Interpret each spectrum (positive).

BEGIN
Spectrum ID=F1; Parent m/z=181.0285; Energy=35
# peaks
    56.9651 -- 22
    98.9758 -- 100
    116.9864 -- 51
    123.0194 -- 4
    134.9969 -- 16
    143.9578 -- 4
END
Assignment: Likely inorganic or metal-containing ion. It comes off at 8.3 min.

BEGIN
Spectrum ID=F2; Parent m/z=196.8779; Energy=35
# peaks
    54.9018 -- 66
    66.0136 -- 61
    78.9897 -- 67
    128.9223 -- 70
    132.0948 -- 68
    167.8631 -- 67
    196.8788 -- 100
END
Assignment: Likely inorganic or metal-containing ion. A better scan would help confirm this. It comes off at 8.3 min.

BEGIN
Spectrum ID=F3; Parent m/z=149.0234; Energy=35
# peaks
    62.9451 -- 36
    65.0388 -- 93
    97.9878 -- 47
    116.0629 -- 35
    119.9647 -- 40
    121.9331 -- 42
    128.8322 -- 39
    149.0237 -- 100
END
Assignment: The ion is C8H5O3+. Possibly formed in the source. Much of the strong signal is not assigned to this ion. It comes off at 8.3 min.

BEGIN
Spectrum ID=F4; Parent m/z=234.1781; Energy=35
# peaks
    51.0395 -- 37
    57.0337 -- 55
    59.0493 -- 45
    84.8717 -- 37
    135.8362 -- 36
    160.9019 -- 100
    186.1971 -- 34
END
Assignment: The ion is C12H25O4+. What was isolated is the M+1 isotope of that ion. The spectrum may be mixed. It comes off at 8.3 min.

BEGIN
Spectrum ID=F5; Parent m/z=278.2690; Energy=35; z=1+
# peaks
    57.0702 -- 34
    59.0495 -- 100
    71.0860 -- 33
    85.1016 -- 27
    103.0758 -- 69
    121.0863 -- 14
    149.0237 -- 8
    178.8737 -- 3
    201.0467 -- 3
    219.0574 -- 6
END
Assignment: Tentatively 1-[2-(2-methoxyethoxy)ethoxy]decane, CCCCCCCCCCOCCOCCOC or a related isomer (C15H32O3, [M+NH4]+). Class: Organooxygen compounds. It comes off at 8.3 min.
Peaks: 121.0863: C5H13O3+ loss of C10H23N; 103.0758: C5H11O2+ loss of C10H25NO; 85.1016: C6H13+ loss of C9H23NO3; 71.0860: C5H11+; 59.0495: C3H7O+; 57.0702: C4H9+
Structure candidates for C15H32O3 [M+NH4]+, most likely first: 52% 1-[2-(2-methoxyethoxy)ethoxy]decane, CCCCCCCCCCOCCOCCOC; 4% 2-(1-decoxypropan-2-yloxy)ethanol, CCCCCCCCCCOCC(C)OCCO; 44% other

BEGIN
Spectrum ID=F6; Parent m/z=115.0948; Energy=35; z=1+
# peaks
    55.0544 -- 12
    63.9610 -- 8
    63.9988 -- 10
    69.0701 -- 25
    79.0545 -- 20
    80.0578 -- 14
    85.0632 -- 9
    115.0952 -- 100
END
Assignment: The ion is C6H12NO+. What was isolated is the M+1 isotope of that ion. The spectrum may be mixed. It comes off at 8.3 min.

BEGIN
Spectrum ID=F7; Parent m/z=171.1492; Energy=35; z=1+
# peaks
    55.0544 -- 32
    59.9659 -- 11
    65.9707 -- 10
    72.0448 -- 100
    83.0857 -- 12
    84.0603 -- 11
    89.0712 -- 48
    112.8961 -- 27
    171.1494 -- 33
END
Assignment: Tentatively 3-Cyclohexyl-1,1-dimethylurea, CN(C)C(=O)NC1CCCCC1 (C9H18N2O, [M+H]+). It comes off at 8.3 min.
Peaks: 171.1494: C9H19N2O+ precursor; 89.0712: C3H9N2O+ loss of C6H10; 83.0857: C6H11+ loss of C3H8N2O; 72.0448: C3H6NO+ loss of C6H13N; 55.0544: C4H7+ loss of C5H12N2O
Structure candidates for C9H18N2O [M+H]+, most likely first: 59% 3-Cyclohexyl-1,1-dimethylurea, CN(C)C(=O)NC1CCCCC1; 5% N,N,4,4,6-pentamethyl-5,6-dihydro-1,3-oxazin-2-amine, CC1CC(C)(C)N=C(N(C)C)O1; 36% other

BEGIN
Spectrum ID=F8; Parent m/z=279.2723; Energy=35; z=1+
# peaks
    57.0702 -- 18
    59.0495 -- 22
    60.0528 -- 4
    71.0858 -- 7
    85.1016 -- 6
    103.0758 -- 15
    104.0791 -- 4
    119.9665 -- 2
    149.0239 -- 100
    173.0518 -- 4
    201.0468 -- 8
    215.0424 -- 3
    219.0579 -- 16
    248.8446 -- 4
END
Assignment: The ion is C15H36NO3+. What was isolated is the M+1 isotope of that ion. The spectrum may be mixed. It comes off at 8.3 min.

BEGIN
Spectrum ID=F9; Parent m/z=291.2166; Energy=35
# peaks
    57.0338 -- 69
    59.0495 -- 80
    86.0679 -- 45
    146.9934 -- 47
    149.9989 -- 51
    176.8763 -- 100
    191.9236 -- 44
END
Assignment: Ion formula probably C15H31O5+. A better scan would help confirm this. Much of the strong signal is not assigned to this ion. It comes off at 8.3 min.

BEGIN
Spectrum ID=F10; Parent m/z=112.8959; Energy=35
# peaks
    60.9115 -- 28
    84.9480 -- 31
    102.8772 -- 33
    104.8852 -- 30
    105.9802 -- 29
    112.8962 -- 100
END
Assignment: Likely inorganic or metal-containing ion. It comes off at 8.3 min.

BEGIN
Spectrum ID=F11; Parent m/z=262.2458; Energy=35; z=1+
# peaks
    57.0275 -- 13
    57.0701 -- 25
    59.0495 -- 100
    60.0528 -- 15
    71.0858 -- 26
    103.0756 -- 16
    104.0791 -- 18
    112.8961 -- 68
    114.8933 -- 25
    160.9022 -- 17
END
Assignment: Ion C15H33O3+, likely [M+H]+ of C15H32O3; structure open. What was isolated is the M+1 isotope of that ion. It comes off at 8.3 min.

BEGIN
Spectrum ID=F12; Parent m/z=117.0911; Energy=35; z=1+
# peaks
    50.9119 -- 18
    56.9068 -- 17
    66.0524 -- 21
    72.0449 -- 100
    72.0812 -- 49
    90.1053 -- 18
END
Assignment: Ion C6H13O2+, likely [M+H]+ of C6H12O2; structure open. Much of the strong signal is not assigned to this ion. It comes off at 8.3 min.

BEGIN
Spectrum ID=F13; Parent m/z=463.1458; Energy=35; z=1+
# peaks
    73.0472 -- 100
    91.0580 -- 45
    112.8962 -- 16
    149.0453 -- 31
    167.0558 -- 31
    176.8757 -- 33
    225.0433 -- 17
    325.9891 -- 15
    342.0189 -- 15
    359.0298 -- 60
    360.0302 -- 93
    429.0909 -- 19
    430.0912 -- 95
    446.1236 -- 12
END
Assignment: Likely siloxane background ion. It comes off at 8.3 min.

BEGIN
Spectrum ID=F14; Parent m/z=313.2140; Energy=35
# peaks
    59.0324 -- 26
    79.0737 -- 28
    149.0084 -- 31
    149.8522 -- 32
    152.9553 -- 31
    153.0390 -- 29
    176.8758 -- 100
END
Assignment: The ion is C16H34KO3+. This ion alone may not settle the call. Much of the strong signal is not assigned to this ion. It comes off at 8.3 min.

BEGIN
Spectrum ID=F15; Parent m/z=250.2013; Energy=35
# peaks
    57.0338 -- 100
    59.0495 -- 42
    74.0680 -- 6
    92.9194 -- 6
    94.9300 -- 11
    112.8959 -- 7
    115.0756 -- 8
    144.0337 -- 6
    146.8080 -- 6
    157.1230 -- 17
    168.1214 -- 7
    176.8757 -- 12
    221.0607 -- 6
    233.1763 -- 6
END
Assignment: Ion formula probably C12H28NO4+. It comes off at 8.3 min.
Peaks: 233.1763: C12H25O4+ loss of NH3; 157.1230: C9H17O2+ loss of C3H11NO2; 115.0756: C6H11O2+ loss of C6H17NO2; 59.0495: C3H7O+ loss of C9H21NO3; 57.0338: C3H5O+ loss of C9H23NO3
Structure candidates for C12H24O4 [M+NH4]+, most likely first: 31% C=CCOCC(C)OCC(C)OCC(C)O; 5% 2-[2-(2-prop-2-enoxypropoxy)propoxy]propan-1-ol, C=CCOC(C)COC(C)COC(C)CO; 64% other

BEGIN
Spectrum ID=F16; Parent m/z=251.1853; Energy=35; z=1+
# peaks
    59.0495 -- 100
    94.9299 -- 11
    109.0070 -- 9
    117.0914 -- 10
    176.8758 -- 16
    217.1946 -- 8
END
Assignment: Tentatively Tetrapropylene glycol, CC(O)COC(C)COC(C)COC(C)CO (C12H26O5, [M+H]+). It comes off at 8.3 min.
Peaks: 117.0914: C6H13O2+ loss of C6H14O3; 59.0495: C3H7O+ loss of C9H20O4
Structure candidates for C12H26O5 [M+H]+, most likely first: 51% Tetrapropylene glycol, CC(O)COC(C)COC(C)COC(C)CO; 6% CC(O)COC(C)COCC(C)OCC(C)O; 5% 1-[2-[2-(2-hydroxypropoxy)propoxy]propoxy]propan-2-ol, CC(O)COCC(C)OCC(C)OCC(C)O; 5% CC(O)COCC(C)OC(C)COCC(C)O; 5% 3-[3-[3-(3-hydroxypropoxy)propoxy]propoxy]propan-1-ol, OCCCOCCCOCCCOCCCO; 28% other

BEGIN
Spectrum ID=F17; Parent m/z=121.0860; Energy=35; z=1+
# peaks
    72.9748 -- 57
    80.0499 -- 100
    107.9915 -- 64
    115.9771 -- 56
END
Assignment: Ion C5H13O3+, likely [M+H]+ of C5H12O3; structure open. Much of the strong signal is not assigned to this ion. It comes off at 8.3 min.

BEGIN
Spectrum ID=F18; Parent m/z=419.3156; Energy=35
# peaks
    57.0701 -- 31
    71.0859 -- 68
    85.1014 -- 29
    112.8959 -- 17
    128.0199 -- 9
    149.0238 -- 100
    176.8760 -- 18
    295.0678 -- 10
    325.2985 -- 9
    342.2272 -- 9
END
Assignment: Ranked ion formulas (unconfirmed): C26H43O4+ (score 0.75, explains 59%). If right, neutral C26H42O4, [M+H]+. If C26H43O4+: assigned ions: 149.0238 C8H5O3+, 85.1014 C6H13+, 71.0859 C5H11+, 57.0701 C4H9+. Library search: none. It comes off at 8.3 min.

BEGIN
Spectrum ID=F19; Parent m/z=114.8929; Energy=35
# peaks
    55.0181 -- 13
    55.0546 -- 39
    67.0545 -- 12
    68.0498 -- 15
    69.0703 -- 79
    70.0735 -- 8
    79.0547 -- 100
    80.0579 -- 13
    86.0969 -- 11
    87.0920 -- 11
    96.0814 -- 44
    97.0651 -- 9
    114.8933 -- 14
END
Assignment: No confident formula. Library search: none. The spectrum may be mixed. It comes off at 8.3 min.

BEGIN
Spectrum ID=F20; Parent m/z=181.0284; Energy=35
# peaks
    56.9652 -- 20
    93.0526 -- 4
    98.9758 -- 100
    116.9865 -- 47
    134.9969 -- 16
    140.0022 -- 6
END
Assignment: Likely inorganic or metal-containing ion. It comes off at 8.3 min.

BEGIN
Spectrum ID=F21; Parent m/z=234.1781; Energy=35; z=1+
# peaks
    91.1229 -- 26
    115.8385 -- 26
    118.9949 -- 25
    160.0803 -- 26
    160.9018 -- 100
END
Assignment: The ion is C12H25O4+. What was isolated is the M+1 isotope of that ion. It comes off at 8.3 min.

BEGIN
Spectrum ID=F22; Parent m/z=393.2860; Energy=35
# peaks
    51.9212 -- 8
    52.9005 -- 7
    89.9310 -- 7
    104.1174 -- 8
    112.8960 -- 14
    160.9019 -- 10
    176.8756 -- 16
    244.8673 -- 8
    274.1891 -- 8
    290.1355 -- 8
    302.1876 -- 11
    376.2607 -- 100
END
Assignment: Tentatively CC(C)(C)C(=O)Nc1cc(NC(=O)C(C)(C)C)cc(NC(=O)C(C)(C)C)c1 (C21H33N3O3, [M+NH4]+). A better scan would help confirm this. It comes off at 8.3 min.
Peaks: 376.2607: C21H34N3O3+ loss of NH3
Structure candidates for C21H33N3O3 [M+NH4]+, most likely first: 56% CC(C)(C)C(=O)Nc1cc(NC(=O)C(C)(C)C)cc(NC(=O)C(C)(C)C)c1; 44% other

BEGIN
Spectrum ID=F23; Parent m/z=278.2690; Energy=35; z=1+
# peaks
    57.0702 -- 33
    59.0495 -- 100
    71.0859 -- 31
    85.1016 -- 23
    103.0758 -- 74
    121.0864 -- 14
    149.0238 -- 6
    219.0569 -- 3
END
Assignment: Tentatively 1-[2-(2-methoxyethoxy)ethoxy]decane, CCCCCCCCCCOCCOCCOC or a related isomer (C15H32O3, [M+NH4]+). It comes off at 8.4 min.
Peaks: 121.0864: C5H13O3+ loss of C10H23N; 103.0758: C5H11O2+ loss of C10H25NO; 85.1016: C6H13+ loss of C9H23NO3; 71.0859: C5H11+; 59.0495: C3H7O+; 57.0702: C4H9+
Structure candidates for C15H32O3 [M+NH4]+, most likely first: 52% 1-[2-(2-methoxyethoxy)ethoxy]decane, CCCCCCCCCCOCCOCCOC; 4% 2-(1-decoxypropan-2-yloxy)ethanol, CCCCCCCCCCOCC(C)OCCO; 44% other

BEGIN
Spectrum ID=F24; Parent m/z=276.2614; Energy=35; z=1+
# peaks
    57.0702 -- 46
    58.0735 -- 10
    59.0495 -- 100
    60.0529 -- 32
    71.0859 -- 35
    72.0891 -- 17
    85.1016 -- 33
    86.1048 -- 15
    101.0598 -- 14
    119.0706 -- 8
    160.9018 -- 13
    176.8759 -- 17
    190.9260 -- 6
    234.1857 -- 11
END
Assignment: Ion C16H35O3+, likely [M+H]+ of C16H34O3; structure open. What was isolated is the M+1 isotope of that ion. It comes off at 8.4 min.

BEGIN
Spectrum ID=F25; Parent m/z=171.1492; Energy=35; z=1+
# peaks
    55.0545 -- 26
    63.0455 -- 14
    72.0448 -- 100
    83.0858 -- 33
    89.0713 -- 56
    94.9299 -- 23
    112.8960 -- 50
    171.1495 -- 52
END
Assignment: Tentatively 3-Cyclohexyl-1,1-dimethylurea, CN(C)C(=O)NC1CCCCC1 (C9H18N2O, [M+H]+). It comes off at 8.4 min.
Peaks: 171.1495: C9H19N2O+ precursor; 89.0713: C3H9N2O+ loss of C6H10; 83.0858: C6H11+ loss of C3H8N2O; 72.0448: C3H6NO+ loss of C6H13N; 55.0545: C4H7+ loss of C5H12N2O
Structure candidates for C9H18N2O [M+H]+, most likely first: 60% 3-Cyclohexyl-1,1-dimethylurea, CN(C)C(=O)NC1CCCCC1; 5% N,N,4,4,6-pentamethyl-5,6-dihydro-1,3-oxazin-2-amine, CC1CC(C)(C)N=C(N(C)C)O1; 35% other

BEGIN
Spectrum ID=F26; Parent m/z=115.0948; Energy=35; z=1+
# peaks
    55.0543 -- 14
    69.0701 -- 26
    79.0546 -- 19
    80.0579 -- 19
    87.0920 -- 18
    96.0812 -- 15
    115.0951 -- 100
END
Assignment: Tentatively Caprolactam, OC1=NCCCCC1 (C6H11NO, [M+H]+). What was isolated is the M+1 isotope of that ion. The spectrum may be mixed. It comes off at 8.4 min.

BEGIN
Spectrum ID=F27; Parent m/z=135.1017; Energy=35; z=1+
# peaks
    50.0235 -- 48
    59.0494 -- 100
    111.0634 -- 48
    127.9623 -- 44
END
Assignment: Ion C6H15O3+, likely [M+H]+ of C6H14O3; structure open. Much of the strong signal is not assigned to this ion. It comes off at 8.4 min.

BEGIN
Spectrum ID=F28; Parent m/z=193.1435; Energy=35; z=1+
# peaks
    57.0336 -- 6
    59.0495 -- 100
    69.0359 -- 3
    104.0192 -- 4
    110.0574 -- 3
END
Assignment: Ion C9H21O4+, likely [M+H]+ of C9H20O4; structure open. It comes off at 8.4 min.
Peaks: 59.0495: C3H7O+ loss of C6H14O3; 57.0336: C3H5O+ loss of C6H16O3
Structure candidates for C9H20O4 [M+H]+, most likely first: 30% 2-[2-(2-hydroxypropoxy)propoxy]propan-1-ol, CC(O)COC(C)COC(C)CO; 3% CC(CO)OCCCOCCCO (in silico); 67% other

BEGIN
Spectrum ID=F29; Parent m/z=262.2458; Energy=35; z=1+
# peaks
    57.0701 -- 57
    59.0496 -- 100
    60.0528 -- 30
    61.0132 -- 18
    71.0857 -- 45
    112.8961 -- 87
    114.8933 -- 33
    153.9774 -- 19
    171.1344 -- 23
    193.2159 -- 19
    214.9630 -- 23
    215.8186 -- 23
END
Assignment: The ion is C15H33O3+. What was isolated is the M+1 isotope of that ion. It comes off at 8.4 min.

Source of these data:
Organism: Vibrio cholerae
Mass spectrometer: Thermo Fusion Orbitrap
Run details: method: hilic pos; strain: N16961 background; material: bacterial cells
Data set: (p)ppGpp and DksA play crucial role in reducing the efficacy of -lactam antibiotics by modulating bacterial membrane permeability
